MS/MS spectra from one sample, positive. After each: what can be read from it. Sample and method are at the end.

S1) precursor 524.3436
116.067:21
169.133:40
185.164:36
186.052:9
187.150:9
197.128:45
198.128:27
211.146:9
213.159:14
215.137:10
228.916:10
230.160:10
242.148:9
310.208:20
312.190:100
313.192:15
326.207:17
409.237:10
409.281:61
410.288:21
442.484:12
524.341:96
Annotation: Tentative composition C26H46N5O6+. Retention 2.9 min.
Assigned peaks: 169.133 = C9H17N2O+; 185.164 = C10H21N2O+; 197.128 = C10H17N2O2+; 198.128 = C14H16N+; 213.159 = C11H21N2O2+; 230.160 = C9H20N5O2+; 326.207 = C16H28N3O4+; 409.281 = C21H37N4O4+; 524.341 = precursor
Possible structures for C26H45N5O6 [M+H]+ (probability): 0.13 CC(C)CC(NC(=O)C(N)C(C)C)C(=O)N1CCCC1C(=O)NC(C(=O)N1CCCC1C(=O)O)C(C)C; 0.05 CCC(C)C(N)C(=O)NC(C(=O)N1CCCC1C(=O)NC(C(=O)N1CCCC1C(=O)O)C(C)C)C(C)C (in silico); 0.82 something else

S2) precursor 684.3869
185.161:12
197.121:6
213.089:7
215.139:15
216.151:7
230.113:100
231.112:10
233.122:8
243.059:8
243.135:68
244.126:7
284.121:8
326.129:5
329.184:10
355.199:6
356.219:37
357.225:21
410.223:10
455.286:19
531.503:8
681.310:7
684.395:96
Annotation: Likely formula C31H53N7O10 ([M+H]+, ion C31H54N7O10+). Class: Carboxylic acids and derivatives. Retention 2.7 min.
Assigned peaks: 215.139 = C10H19N2O3+; 231.112 = C13H15N2O2+; 233.122 = C8H17N4O4+; 684.395 = precursor

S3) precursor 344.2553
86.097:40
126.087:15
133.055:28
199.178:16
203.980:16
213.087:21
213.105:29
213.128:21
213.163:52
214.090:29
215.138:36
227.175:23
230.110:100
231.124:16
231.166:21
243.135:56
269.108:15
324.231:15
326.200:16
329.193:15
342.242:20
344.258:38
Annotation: Fragments with one fitting formula: 86.097 C5H12N+. Formula candidates: C17H34N3O4+, score 0.34. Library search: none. Retention 2.7 min.

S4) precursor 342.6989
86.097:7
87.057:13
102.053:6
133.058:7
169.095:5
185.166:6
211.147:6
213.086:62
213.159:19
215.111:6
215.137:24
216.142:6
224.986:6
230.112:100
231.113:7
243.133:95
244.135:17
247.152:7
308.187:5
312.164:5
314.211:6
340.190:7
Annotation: Fragments with one fitting formula: 87.057 C3H7N2O+, 86.097 C5H12N+. No confident formula. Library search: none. Retention 2.8 min.

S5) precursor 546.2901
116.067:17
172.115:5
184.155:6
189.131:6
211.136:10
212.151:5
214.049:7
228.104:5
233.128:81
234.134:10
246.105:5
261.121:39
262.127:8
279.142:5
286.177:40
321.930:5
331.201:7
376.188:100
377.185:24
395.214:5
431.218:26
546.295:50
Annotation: Likely formula C27H39N5O7 ([M+H]+, ion C27H40N5O7+). A better scan would help confirm this. Retention 2.6 min.
Assigned peaks: 184.155 = C8H18N5+; 212.151 = C9H18N5O+; 214.049 = C12H8NO3+; 233.128 = C13H17N2O2+; 377.185 = C18H25N4O5+; 395.214 = C20H31N2O6+; 431.218 = C23H31N2O6+; 546.295 = precursor

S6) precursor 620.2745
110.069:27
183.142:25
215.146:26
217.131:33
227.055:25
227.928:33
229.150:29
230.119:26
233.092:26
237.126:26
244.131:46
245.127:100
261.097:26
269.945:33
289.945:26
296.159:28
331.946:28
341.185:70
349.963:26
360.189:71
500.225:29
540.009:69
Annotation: Tentative composition C29H42N5O8S+. This spectrum alone may not be enough to confirm it. Retention 3.1 min.
Assigned peaks: 215.146 = C12H23OS+; 230.119 = C11H20NO2S+; 245.127 = C14H17N2O2+; 296.159 = C14H22N3O4+
Possible structures for C29H41N5O8S [M+H]+ (probability): 0.12 CSCCC(NC(=O)C(N)CCC(=O)O)C(=O)N1CCCC1C(=O)NC(Cc1ccccc1)C(=O)N1CCCC1C(=O)O (in silico); 0.88 something else

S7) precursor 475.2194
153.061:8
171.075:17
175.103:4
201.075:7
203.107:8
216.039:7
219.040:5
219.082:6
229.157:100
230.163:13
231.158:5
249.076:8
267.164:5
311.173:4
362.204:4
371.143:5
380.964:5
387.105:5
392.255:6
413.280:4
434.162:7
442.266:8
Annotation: Likely formula C20H34N4O7S ([M+H]+, ion C20H35N4O7S+). A better scan would help confirm this. Retention 2.6 min.
Assigned peaks: 171.075 = C7H11N2O3+; 216.039 = C10H6N3O3+; 229.157 = C16H21O+; 230.163 = C14H20N3+; 362.204 = C19H28N3O4+
Possible structures for C20H34N4O7S [M+H]+ (probability): 0.08 CCC(C)C(NC(=O)C1CCCN1C(=O)C(CCSC)NC(=O)C(N)CC(=O)O)C(=O)O (in silico); 0.03 CSCCC(NC(=O)C(N)CC(=O)O)C(=O)N1CCCC1C(=O)NC(CC(C)C)C(=O)O (in silico); 0.89 something else

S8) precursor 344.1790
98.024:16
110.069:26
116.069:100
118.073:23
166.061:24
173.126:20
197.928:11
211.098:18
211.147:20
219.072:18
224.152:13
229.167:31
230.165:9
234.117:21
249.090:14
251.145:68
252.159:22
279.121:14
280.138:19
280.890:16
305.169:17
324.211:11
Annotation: Fragments with one fitting formula: 116.069 C5H10NO2+, 98.024 C4H4NO2+. No confident formula. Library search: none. Retention 3.2 min.

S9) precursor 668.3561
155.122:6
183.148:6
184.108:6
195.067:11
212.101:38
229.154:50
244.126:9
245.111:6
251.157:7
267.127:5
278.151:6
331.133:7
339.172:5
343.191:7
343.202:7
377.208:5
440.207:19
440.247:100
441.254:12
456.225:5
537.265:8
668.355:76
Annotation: Likely formula C30H49N7O10 ([M+H]+, ion C30H50N7O10+). Class: Peptidomimetics. A better scan would help confirm this. Retention 2.8 min.
Assigned peaks: 183.148 = C10H19N2O+; 184.108 = C8H14N3O2+; 212.101 = C9H14N3O3+; 229.154 = C11H21N2O3+; 251.157 = C10H23N2O5+; 267.127 = C8H19N4O6+; 377.208 = C20H29N2O5+; 440.207 = C14H30N7O9+; 668.355 = precursor

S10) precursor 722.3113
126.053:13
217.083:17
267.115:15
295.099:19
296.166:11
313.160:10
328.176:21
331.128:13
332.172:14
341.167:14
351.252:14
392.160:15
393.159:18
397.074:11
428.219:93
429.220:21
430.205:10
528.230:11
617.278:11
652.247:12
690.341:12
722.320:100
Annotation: Formula candidates: C37H49NNaO12+, score 0.12. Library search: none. Retention 2.5 min.

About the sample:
Organism or sample type: Staphylococcus aureus
Mass spectrometer: maXis
Study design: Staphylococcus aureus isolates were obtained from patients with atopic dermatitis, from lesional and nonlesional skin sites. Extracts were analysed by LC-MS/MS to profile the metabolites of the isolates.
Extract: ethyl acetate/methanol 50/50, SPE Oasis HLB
Clinical group: atopic dermatitis
Material: bacterial isolate extract
Study: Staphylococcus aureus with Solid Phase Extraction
